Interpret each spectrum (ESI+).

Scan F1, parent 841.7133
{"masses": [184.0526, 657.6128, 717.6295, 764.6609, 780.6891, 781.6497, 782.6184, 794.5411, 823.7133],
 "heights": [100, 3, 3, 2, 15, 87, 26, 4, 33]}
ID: Tentative composition C49H98N2O6P+. A better scan would help confirm this. Elutes at 1450 s.

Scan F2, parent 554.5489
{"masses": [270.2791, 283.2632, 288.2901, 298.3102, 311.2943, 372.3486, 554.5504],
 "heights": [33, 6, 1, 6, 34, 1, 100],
 "annotation": ["C17H36NO+", "C18H35O2+", "", "C19H40NO+", "C20H39O2+", "", "precursor"]}
ID: Tentative composition C35H72NO3+. A better scan would help confirm this. (p = 0.87). Elutes at 1451 s.

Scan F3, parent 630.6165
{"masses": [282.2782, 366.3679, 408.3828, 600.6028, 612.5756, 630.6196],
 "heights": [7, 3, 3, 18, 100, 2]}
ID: Reads as inorganic or metal-containing ion. (p = 0.80). Elutes at 1454 s.

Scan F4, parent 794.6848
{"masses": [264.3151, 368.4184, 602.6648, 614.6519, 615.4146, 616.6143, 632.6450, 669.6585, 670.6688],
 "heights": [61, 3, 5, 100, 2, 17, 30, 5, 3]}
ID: The ion is C48H92NO7+. A better scan would help confirm this. Elutes at 1455 s.

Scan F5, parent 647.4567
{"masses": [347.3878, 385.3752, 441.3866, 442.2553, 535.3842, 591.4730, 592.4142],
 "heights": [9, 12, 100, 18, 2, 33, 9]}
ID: Tentatively Irgafos 168, CC(C)(C)c1ccc(OP(Oc2ccc(C(C)(C)C)cc2C(C)(C)C)Oc2ccc(C(C)(C)C)cc2C(C)(C)C)c(C(C)(C)C)c1 (C42H63O3P, [M+H]+). A better scan would help confirm this. (p = 0.53). Elutes at 1466 s.
Candidates for C42H63O3P [M+H]+, with the chance of each: Irgafos 168, CC(C)(C)c1ccc(OP(Oc2ccc(C(C)(C)C)cc2C(C)(C)C)Oc2ccc(C(C)(C)C)cc2C(C)(C)C)c(C(C)(C)C)c1: 0.53; tris(3,5-ditert-butylphenyl) phosphite, CC(C)(C)c1cc(OP(Oc2cc(C(C)(C)C)cc(C(C)(C)C)c2)Oc2cc(C(C)(C)C)cc(C(C)(C)C)c2)cc(C(C)(C)C)c1: 0.03; something else: 0.44

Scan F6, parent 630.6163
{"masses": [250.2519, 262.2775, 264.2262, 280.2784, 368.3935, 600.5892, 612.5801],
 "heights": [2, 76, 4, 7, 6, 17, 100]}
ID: The ion is C42H80NO2+. A better scan would help confirm this. Elutes at 1467 s.

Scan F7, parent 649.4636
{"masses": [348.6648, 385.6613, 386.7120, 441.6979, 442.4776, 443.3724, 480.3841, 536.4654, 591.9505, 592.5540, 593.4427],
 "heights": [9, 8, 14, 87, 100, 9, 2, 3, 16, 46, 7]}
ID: The ion is C42H64O3P+. What was isolated is the M+2 isotope of that ion. Elutes at 1469 s.

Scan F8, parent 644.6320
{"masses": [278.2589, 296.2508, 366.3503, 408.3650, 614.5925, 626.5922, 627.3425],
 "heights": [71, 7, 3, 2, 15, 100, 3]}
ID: The ion is C43H82NO2+. A better scan would help confirm this. Elutes at 1473 s.

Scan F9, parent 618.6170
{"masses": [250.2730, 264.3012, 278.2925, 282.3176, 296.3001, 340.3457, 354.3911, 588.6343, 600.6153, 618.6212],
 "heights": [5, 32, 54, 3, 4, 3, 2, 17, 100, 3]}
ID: The ion is C41H80NO2+. A better scan would help confirm this. Much of the strong signal is not assigned to this ion. Elutes at 1476 s.

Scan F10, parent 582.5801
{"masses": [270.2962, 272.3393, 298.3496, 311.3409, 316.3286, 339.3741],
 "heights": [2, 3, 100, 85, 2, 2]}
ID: Tentative composition C37H76NO3+. A better scan would help confirm this. Elutes at 1489 s.

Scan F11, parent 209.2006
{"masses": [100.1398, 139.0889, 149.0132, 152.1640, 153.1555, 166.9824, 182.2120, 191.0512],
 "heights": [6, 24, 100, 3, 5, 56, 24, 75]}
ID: The ion is C13H25N2+. A better scan would help confirm this. Much of the strong signal is not assigned to this ion. Elutes at 1491 s.

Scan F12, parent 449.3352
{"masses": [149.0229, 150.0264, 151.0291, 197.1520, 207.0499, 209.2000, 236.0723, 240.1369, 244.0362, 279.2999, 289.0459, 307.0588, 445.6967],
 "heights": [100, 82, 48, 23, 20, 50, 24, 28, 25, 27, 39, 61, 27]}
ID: Tentative composition C26H45N2O4+. A better scan would help confirm this. Elutes at 1493 s.

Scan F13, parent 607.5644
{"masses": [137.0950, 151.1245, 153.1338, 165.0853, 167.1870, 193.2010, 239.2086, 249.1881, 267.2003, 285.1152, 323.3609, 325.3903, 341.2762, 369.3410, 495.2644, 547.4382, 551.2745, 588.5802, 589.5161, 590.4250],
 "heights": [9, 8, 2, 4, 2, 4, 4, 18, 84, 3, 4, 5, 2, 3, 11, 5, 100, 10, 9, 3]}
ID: The ion is C39H75O4+. A better scan would help confirm this. Elutes at 1496 s.

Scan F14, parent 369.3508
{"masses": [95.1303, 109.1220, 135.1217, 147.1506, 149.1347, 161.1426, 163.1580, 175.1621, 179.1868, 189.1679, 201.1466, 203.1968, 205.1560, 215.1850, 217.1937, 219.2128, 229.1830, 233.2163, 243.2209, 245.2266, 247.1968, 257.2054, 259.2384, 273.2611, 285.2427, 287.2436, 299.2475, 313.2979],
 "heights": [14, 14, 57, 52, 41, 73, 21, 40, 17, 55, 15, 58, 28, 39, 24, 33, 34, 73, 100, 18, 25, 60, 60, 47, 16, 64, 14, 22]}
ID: Tentative composition C27H45+. A better scan would help confirm this. Much of the strong signal is not assigned to this ion. Elutes at 1499 s.

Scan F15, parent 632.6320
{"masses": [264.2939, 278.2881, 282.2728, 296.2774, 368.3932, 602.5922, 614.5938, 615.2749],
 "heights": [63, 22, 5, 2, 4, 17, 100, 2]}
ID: Tentative composition C42H82NO2+. A better scan would help confirm this. Elutes at 1502 s.

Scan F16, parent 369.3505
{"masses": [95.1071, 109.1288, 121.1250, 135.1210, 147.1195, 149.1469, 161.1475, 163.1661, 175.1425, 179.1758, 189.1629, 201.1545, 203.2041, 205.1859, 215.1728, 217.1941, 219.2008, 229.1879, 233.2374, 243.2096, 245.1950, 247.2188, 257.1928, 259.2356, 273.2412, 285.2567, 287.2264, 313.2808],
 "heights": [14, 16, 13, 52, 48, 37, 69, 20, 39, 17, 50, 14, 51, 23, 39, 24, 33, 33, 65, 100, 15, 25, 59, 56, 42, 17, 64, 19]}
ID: Tentative composition C27H45+. Much of the strong signal is not assigned to this ion. Elutes at 1503 s.

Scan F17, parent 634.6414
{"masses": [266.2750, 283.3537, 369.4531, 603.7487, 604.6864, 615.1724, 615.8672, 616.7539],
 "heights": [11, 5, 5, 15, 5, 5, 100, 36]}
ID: Reads as inorganic or metal-containing ion. (p = 0.65). Elutes at 1508 s.

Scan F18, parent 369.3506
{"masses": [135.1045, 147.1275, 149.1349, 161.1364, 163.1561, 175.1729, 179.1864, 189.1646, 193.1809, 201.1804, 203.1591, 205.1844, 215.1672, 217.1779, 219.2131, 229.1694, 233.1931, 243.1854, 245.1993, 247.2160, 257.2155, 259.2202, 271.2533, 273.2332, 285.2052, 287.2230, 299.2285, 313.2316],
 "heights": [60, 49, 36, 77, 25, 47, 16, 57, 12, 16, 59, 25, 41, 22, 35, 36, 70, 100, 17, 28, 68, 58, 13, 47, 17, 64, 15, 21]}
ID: Tentative composition C27H45+. A better scan would help confirm this. Much of the strong signal is not assigned to this ion. Elutes at 1512 s.

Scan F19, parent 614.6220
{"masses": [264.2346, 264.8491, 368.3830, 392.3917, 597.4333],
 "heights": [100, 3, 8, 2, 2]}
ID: The ion is C42H80NO+. A better scan would help confirm this. Elutes at 1513 s.

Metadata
Organism: Homo sapiens
Study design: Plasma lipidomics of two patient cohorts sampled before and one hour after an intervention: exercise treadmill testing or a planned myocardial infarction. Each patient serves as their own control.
This injection: material: plasma; method: LC-MS positive mode, Orbitrap Velos, CSH column; extract: modified Folch chloroform/methanol
Dataset: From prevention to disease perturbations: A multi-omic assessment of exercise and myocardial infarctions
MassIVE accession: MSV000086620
